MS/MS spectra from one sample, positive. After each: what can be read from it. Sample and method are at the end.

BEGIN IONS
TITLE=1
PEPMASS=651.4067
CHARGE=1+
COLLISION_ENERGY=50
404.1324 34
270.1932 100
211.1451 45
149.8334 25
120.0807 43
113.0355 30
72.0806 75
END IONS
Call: Ion C32H55N6O8+, likely [2M+H]+ of C16H27N3O4; structure open. Another ion of the same compound would help confirm this. Estimated probability 0.83. Elutes at 221 s.

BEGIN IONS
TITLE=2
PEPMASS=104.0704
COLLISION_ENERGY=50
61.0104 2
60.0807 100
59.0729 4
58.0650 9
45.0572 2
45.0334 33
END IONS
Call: Precursor loses CO2 to 60.0807. Ion C4H10NO2+, likely [M+H]+ of C4H9NO2; structure open. Estimated probability 0.72. The spectrum may be mixed. Elutes at 220 s.

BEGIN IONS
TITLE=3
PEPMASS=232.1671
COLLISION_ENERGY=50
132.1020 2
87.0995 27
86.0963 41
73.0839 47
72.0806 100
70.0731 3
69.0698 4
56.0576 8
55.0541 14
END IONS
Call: Small ions: 86.0963 C5H12N+, 72.0806 C4H10N+, 55.0541 C4H7+. Often a marker: 86.0963 (leucine or isoleucine immonium); isomers are possible. The spectrum may be mixed. Elutes at 220 s.

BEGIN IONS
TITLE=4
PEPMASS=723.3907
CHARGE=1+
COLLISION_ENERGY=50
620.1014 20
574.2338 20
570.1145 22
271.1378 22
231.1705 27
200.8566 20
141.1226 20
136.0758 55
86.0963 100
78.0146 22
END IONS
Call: Small ions: 136.0758 C8H10NO+, 86.0963 C5H12N+. Often a marker: 136.0758 (tyrosine immonium), 86.0963 (leucine or isoleucine immonium); isomers are possible. Elutes at 220 s.

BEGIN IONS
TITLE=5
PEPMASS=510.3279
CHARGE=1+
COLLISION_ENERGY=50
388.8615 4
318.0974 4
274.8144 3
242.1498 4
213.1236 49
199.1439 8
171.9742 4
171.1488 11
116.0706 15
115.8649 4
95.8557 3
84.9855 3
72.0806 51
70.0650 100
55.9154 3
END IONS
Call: Peaks explained: 213.1236 C10H17N2O3+, 199.1439 C10H19N2O2+, 171.1488 C9H19N2O+, 116.0706 C5H10NO2+, 72.0806 C4H10N+, 70.0650 C4H8N+. Tentatively CC(C)C(N)C(=O)NC(C(=O)NC(C(=O)N1CCCC1C(=O)N1CCCC1C(=O)O)C(C)C)C(C)C or a related isomer (C25H43N5O6, [M+H]+). Estimated probability 0.53. Elutes at 220 s.
Chance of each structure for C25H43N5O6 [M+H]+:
- CC(C)C(N)C(=O)NC(C(=O)NC(C(=O)N1CCCC1C(=O)N1CCCC1C(=O)O)C(C)C)C(C)C, p=47%
- something else, p=53%

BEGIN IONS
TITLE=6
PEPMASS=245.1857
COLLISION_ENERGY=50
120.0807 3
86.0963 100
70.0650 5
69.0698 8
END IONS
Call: Assigned ions: 86.0963 C5H12N+, 70.0650 C4H8N+, 69.0698 C5H9+. Tentatively H-Leu-Ile-OH, CCC(C)C(NC(=O)C(N)CC(C)C)C(=O)O or a related isomer (C12H24N2O3, [M+H]+). Estimated probability 0.58. Elutes at 220 s.

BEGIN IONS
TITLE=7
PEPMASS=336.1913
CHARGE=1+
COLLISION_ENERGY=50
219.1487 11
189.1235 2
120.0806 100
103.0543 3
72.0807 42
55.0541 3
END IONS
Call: Peaks explained: 219.1487 C13H19N2O+, 120.0806 C8H10N+, 72.0807 C4H10N+. Ion C17H26N3O4+, likely [M+H]+ of C17H25N3O4; structure open. Estimated probability 1.00. Elutes at 220 s.
Chance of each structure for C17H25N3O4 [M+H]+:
- Phe-Val-Ala, CC(NC(=O)C(NC(=O)C(N)Cc1ccccc1)C(C)C)C(=O)O, p=30%
- Val-Phe-Ala, CC(NC(=O)C(Cc1ccccc1)NC(=O)C(N)C(C)C)C(=O)O, p=9%
- Val-Ala-Phe, CC(NC(=O)C(N)C(C)C)C(=O)NC(Cc1ccccc1)C(=O)O, p=4%
- something else, p=57%

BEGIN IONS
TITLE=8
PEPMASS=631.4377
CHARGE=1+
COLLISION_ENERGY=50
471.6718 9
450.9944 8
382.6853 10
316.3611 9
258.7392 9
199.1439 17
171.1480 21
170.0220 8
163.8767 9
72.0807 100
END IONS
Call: Fragment formulas: 199.1439 C10H19N2O2+, 72.0807 C4H10N+. Ion formula probably C30H59N6O8+. Estimated probability 0.88. Elutes at 221 s.
Chance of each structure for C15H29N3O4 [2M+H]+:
- CC(C)C(N)C(=O)NC(C(=O)NC(C(=O)O)C(C)C)C(C)C, p=30%
- something else, p=70%

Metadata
Sample origin: Escherichia coli
Acquired on: Thermo Orbitrap Exploris 240
Dose: 4x MIC
Material: culture supernatant
Strain: clinical isolate
Time: 0 h
Project: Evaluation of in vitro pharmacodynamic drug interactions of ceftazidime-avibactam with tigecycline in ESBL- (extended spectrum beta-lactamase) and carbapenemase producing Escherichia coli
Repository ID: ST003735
